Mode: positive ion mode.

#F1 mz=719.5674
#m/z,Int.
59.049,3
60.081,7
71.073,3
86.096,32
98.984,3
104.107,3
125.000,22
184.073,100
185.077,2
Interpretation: C39H80N2O7P+; most likely C39H79N2O7P as [M+H]+. No structure assigned. Confidence 0.87. Retention 4.2 min.
Peaks:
m/z 184.073 C5H15NO4P+
m/z 125.000 C2H6O4P+
m/z 86.096 C5H12N+
m/z 60.081 C3H10N+

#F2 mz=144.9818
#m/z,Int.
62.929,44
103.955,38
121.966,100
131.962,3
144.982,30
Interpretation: Likely inorganic or metal-containing ion. Confidence 0.80. Retention 4.2 min.

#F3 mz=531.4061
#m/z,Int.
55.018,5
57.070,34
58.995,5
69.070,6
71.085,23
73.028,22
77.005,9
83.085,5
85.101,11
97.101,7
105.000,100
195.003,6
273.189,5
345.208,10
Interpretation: [M+H]+ of C30H58O5S; probably CCCCCCCCCCCCOC(=O)CCSCCC(=O)OCCCCCCC(O)CCCCC or a near isomer. Likely class: Carboxylic acids and derivatives. Confidence 0.87. Retention 4.3 min.
Possible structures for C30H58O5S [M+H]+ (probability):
0.30 Didodecyl 3,3'-sulphinylbispropionate, CCCCCCCCCCCCOC(=O)CC[S+]([O-])CCC(=O)OCCCCCCCCCCCC
0.05 CCCCCCCCCCCCOC(=O)CCSCCC(=O)OCCCCCCC(O)CCCCC
0.04 CCCCCCCCCCCCOC(=O)CCSCC(O)C(=O)OCCCCCCCCCCCC
0.03 CC(C)CCCCCCCCCOC(=O)CC[S+]([O-])CCC(=O)OCCCCCCCCCC(C)C (in silico)
0.03 CCCCCCCCCCCCOC(=O)CCSCCC(=O)OCCCCCCCCCCCCO (in silico)
0.55 other
Peaks:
m/z 345.208 C18H33O4S+
m/z 105.000 C3H5O2S+
m/z 97.101 C7H13+
m/z 85.101 C6H13+
m/z 83.085 C6H11+
m/z 77.005 C2H5OS+
m/z 73.028 C3H5O2+
m/z 71.085 C5H11+
m/z 69.070 C5H9+
m/z 58.995 C2H3S+
m/z 57.070 C4H9+
m/z 55.018 C3H3O+

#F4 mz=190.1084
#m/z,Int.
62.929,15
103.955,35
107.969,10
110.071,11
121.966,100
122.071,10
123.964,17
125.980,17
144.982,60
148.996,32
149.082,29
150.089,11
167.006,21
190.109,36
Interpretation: Ion formula C9H12N5+; adduct and structure open. Another ion of the same compound would help confirm this. Much of the strong signal is not assigned to this ion. Retention 4.3 min.

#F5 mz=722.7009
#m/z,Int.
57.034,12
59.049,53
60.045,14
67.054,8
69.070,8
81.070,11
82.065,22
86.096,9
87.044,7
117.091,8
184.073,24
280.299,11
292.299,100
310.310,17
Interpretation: C46H92NO4+; most likely C46H91NO4 as [M+H]+. No structure assigned. Confidence 0.86. Retention 4.4 min.
Peaks:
m/z 310.310 C20H40NO+
m/z 292.299 C20H38N+
m/z 280.299 C19H38N+
m/z 117.091 C6H13O2+
m/z 87.044 C4H7O2+
m/z 86.096 C5H12N+
m/z 82.065 C5H8N+
m/z 81.070 C6H9+
m/z 69.070 C5H9+
m/z 67.054 C5H7+
m/z 60.045 C2H6NO+
m/z 59.049 C3H7O+
m/z 57.034 C3H5O+

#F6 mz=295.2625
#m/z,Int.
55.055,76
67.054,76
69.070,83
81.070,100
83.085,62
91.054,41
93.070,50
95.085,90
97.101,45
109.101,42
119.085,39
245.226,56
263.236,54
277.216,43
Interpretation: Tentatively the lipid FA 18:1;O methyl ester (C19H36O3, [M+H-H2O]+). Confidence 0.66. Retention 4.4 min.
Peaks:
m/z 263.236 C18H31O+
m/z 245.226 C18H29+
m/z 119.085 C9H11+
m/z 109.101 C8H13+
m/z 97.101 C7H13+
m/z 95.085 C7H11+
m/z 93.070 C7H9+
m/z 91.054 C7H7+
m/z 83.085 C6H11+
m/z 81.070 C6H9+
m/z 69.070 C5H9+
m/z 67.054 C5H7+
m/z 55.055 C4H7+

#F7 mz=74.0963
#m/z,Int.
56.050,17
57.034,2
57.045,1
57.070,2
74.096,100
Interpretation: Tentative composition C4H12N+. Retention 4.4 min.

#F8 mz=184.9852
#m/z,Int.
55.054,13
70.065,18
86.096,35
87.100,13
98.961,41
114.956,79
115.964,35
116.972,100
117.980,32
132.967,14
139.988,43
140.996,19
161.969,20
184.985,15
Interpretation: Likely inorganic or metal-containing ion. Confidence 0.80. Retention 4.4 min.

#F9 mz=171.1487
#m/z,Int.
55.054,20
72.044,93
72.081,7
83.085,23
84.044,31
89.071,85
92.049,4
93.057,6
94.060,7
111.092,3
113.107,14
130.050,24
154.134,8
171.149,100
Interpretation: C9H19N2O+; most likely C9H18N2O as [M+H]+. No structure assigned. Confidence 0.79. Retention 4.4 min.
Peaks:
m/z 171.149 precursor
m/z 113.107 C6H13N2+
m/z 92.049 C6H6N+
m/z 89.071 C3H9N2O+
m/z 84.044 C4H6NO+
m/z 83.085 C6H11+
m/z 72.081 C4H10N+
m/z 72.044 C3H6NO+
m/z 55.054 C4H7+

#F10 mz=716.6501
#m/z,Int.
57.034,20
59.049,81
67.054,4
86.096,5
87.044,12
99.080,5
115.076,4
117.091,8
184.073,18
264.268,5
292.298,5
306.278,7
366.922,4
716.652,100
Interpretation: Probably Cer 44:1;O3, C44H87NO4, as [M+Na]+. Another ion of the same compound would help confirm this. Confidence 0.89. Retention 4.4 min.
Peaks:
m/z 716.652 precursor
m/z 306.278 C20H36NO+
m/z 264.268 C18H34N+
m/z 117.091 C6H13O2+
m/z 115.076 C6H11O2+
m/z 99.080 C6H11O+
m/z 87.044 C4H7O2+
m/z 86.096 C5H12N+
m/z 67.054 C5H7+
m/z 59.049 C3H7O+
m/z 57.034 C3H5O+

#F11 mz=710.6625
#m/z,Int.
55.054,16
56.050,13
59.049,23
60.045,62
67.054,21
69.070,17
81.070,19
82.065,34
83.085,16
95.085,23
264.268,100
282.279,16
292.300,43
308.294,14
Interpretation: Tentative composition C44H88NO5+. Confidence 0.71. Retention 4.5 min.
Peaks:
m/z 308.294 C20H38NO+
m/z 292.300 C20H38N+
m/z 282.279 C18H36NO+
m/z 264.268 C18H34N+
m/z 95.085 C7H11+
m/z 83.085 C6H11+
m/z 82.065 C5H8N+
m/z 81.070 C6H9+
m/z 69.070 C5H9+
m/z 67.054 C5H7+
m/z 60.045 C2H6NO+
m/z 59.049 C3H7O+
m/z 56.050 C3H6N+
m/z 55.054 C4H7+

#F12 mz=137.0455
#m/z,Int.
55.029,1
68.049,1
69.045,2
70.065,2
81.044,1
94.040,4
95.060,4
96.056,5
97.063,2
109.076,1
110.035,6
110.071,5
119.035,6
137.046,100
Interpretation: Tentatively Hypoxanthine, Oc1ncnc2nc[nH]c12 (C5H4N4O, [M+H]+). Retention 4.5 min.

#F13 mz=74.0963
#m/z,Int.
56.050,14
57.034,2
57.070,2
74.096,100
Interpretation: Tentative composition C4H12N+. Retention 4.6 min.

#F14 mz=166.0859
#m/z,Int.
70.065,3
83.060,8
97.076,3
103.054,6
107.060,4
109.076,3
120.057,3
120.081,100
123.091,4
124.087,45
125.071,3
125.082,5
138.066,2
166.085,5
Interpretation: [M+H]+ of C9H11NO2, probably Phenylalanine, NC(Cc1ccccc1)C(=O)O. Likely class: Carboxylic acids and derivatives. Confidence 0.88. Retention 4.6 min.
Possible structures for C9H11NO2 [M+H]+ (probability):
0.88 Phenylalanine, NC(Cc1ccccc1)C(=O)O
0.12 other
Peaks:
m/z 166.085 precursor
m/z 120.081 C8H10N+ phenylalanine immonium
m/z 103.054 C8H7+

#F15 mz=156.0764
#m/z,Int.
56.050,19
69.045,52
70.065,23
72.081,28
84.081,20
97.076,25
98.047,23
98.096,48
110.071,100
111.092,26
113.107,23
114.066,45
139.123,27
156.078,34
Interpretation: [M+H]+ of C6H9N3O2, probably histidine, NC(Cc1c[nH]cn1)C(=O)O. Confidence 0.71. Retention 4.6 min.
Possible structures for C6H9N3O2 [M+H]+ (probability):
0.71 histidine, NC(Cc1c[nH]cn1)C(=O)O
0.29 other
Peaks:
m/z 156.078 precursor
m/z 114.066 C4H8N3O+
m/z 110.071 C5H8N3+ histidine immonium
m/z 97.076 C5H9N2+
m/z 84.081 C5H10N+
m/z 72.081 C4H10N+
m/z 70.065 C4H8N+
m/z 69.045 C3H5N2+
m/z 56.050 C3H6N+

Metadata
Source: Mus musculus
MS platform: Q Exactive
Material: stomach tissue
Stomach position: middle
Method: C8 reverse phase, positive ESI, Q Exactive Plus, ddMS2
Time: 12 days
Health: Chagas disease (infected)
Data set: Mice GIMap Stomach Positive
Repository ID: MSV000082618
